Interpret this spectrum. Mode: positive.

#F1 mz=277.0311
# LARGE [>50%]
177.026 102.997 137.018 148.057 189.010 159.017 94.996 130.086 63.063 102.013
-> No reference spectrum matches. Formula: undetermined. Retention 82 s.

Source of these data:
Organism or sample type: Nepenthes x ventrata
MS platform: Bruker Daltonics maXis series
Run details: method: concentrated injection, positive mode; material: pitcher tissue; treatment: untreated (no prey); extract: polar (methanol buffer); time: 72 h
Title: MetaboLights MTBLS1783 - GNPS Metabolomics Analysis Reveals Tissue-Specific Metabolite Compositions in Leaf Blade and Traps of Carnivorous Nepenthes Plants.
